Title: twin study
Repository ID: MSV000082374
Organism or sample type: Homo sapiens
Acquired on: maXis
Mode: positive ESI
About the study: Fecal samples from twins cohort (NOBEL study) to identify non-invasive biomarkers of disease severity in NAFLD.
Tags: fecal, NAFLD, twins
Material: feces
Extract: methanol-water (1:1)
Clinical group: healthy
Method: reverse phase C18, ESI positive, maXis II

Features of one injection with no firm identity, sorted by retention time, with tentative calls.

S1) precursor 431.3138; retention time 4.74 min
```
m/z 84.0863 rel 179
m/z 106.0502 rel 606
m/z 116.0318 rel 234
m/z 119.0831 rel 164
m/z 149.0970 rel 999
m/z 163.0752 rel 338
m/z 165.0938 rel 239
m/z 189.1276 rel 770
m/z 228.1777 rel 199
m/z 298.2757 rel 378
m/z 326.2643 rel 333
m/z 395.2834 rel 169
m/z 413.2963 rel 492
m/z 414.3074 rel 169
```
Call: Best ion formula, uncertain: C22H43N2O6+. A better scan would help confirm this.

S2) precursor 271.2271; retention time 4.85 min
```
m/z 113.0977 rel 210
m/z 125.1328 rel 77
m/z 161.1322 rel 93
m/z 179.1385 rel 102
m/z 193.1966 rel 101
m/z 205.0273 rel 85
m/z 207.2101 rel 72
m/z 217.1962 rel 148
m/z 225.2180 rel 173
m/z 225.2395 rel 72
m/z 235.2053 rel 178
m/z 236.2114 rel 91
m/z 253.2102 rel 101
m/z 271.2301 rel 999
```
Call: Mass differences fit 2 H2O to 235.2053, CH2O2 + H2O to 207.2101. Fragments with one fitting formula: 125.1328 C9H17+.

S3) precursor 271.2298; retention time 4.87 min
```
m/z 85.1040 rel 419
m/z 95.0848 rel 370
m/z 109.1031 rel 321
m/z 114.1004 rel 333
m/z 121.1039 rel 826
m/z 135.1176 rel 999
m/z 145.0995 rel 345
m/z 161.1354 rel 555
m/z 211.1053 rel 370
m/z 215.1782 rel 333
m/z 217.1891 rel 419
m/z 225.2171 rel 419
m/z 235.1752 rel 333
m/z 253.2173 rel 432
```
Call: Mass differences fit H2O to 253.2173.

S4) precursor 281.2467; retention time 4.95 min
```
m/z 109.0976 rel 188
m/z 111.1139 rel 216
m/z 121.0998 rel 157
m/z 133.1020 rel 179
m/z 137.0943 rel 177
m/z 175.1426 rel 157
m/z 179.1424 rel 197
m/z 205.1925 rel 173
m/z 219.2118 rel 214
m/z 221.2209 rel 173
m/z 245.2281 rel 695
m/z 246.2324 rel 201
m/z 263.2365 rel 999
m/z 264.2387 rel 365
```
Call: The ion is C18H33O2+. A better scan would help confirm this.

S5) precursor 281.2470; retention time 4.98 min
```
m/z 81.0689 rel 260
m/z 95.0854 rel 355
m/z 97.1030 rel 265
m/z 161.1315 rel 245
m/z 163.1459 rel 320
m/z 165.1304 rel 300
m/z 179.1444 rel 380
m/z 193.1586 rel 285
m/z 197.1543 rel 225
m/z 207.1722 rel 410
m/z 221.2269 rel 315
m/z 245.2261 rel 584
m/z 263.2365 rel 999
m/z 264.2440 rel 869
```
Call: The ion is C18H33O2+.

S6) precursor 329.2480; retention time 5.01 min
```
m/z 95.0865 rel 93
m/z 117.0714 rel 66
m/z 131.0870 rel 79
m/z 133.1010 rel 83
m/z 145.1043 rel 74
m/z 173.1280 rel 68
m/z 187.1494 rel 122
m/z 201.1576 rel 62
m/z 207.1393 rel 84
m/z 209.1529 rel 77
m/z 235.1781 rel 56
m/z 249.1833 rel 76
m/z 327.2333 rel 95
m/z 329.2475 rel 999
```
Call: The ion is C22H33O2+. A better scan would help confirm this.

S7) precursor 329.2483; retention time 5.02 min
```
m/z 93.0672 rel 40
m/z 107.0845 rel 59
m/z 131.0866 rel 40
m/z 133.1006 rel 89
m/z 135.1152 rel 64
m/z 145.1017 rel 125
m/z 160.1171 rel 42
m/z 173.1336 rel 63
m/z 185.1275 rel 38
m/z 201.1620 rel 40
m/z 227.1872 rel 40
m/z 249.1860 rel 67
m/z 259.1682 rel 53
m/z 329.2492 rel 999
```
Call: Fragments with one fitting formula: 133.1006 C10H13+, 107.0845 C8H11+.

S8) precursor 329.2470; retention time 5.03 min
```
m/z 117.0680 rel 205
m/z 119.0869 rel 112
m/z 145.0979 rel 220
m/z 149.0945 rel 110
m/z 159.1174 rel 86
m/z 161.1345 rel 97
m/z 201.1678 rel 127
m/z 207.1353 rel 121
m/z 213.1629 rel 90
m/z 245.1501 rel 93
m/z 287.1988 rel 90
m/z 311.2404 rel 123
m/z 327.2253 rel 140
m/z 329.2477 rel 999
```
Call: The ion is C22H33O2+.

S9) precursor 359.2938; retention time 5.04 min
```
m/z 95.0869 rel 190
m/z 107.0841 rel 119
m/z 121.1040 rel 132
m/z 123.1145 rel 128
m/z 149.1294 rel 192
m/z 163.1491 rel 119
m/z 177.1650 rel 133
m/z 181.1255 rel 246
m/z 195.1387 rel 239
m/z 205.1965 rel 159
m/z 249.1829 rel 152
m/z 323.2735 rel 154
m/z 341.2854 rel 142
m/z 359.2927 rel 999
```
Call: The ion is C24H39O2+.

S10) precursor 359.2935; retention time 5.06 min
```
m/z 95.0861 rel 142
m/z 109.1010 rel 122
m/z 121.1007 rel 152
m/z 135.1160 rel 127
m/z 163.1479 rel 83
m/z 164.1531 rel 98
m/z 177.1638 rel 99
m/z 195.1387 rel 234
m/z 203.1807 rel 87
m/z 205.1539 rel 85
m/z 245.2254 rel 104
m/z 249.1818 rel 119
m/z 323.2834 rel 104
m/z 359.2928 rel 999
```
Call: The ion is C24H39O2+.

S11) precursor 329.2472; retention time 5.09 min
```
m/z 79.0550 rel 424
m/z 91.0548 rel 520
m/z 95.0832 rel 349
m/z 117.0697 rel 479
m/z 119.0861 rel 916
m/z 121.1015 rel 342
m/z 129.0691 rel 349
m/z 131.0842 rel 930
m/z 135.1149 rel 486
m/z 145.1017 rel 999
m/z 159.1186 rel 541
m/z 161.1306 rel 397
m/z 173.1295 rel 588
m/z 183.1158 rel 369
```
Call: Fragments with one fitting formula: 131.0842 C10H11+, 129.0691 C10H9+, 121.1015 C9H13+, 119.0861 C9H11+, 117.0697 C9H9+, 91.0548 C7H7+.

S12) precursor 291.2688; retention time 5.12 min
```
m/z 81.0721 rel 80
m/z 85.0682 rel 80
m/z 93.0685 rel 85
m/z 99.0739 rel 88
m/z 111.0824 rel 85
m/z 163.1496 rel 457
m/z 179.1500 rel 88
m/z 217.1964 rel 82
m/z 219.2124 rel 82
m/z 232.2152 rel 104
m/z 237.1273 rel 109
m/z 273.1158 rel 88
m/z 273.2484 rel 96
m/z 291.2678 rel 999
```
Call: Best ion formula, uncertain: C20H35O+. A better scan would help confirm this.

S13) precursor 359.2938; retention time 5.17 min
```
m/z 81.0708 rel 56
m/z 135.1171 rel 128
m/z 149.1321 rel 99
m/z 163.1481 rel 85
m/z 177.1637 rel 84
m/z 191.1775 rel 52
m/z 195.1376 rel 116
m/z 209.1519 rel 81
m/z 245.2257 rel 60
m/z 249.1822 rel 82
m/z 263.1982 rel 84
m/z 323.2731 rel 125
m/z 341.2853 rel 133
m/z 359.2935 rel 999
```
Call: Tentatively Lithocholic acid, CC(CCC(=O)O)C1CCC2C3CCC4CC(O)CCC4(C)C3CCC12C (C24H40O3, [M+H-H2O]+). Class: Steroids and steroid derivatives. (p = 0.52).
Peaks: 135.1171 = C10H15+ | 149.1321 = C11H17+ | 163.1481 = C12H19+ | 177.1637 = C13H21+ | 191.1775 = C14H23+ | 195.1376 = C12H19O2+ | 209.1519 = C13H21O2+ | 245.2257 = C18H29+ | 263.1982 = C17H27O2+ (C7H12 lost) | 323.2731 = C24H35+ (2 H2O lost) | 359.2935 = C24H39O2+ precursor
Structure candidates for C24H40O3 [M+H-H2O]+, most likely first: Lithocholic acid, CC(CCC(=O)O)C1CCC2C3CCC4CC(O)CCC4(C)C3CCC12C 0.52 | CC(CCC(=O)O)C1CCC2C3CCC4(O)CCCCC4(C)C3CCC12C 0.04 | CC(CCC(=O)O)C1CCC2C3CCC4CCCC(O)C4(C)C3CCC12C 0.04 | not listed 0.40

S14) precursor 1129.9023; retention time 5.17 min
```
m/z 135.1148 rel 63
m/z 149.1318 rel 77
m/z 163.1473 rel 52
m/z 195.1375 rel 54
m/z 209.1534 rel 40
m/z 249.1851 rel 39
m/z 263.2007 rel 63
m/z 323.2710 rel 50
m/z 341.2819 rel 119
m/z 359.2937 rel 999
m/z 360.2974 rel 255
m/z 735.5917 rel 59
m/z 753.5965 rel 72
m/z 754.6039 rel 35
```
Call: Fragments with one fitting formula: 163.1473 C12H19+, 149.1318 C11H17+.

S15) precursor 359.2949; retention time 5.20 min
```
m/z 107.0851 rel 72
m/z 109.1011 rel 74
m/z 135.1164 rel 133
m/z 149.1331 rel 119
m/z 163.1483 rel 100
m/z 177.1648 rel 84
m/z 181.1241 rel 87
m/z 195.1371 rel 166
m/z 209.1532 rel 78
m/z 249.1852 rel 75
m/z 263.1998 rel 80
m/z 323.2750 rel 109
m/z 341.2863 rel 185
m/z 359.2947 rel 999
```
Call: Tentatively Lithocholic acid, CC(CCC(=O)O)C1CCC2C3CCC4CC(O)CCC4(C)C3CCC12C (C24H40O3, [M+H-H2O]+).
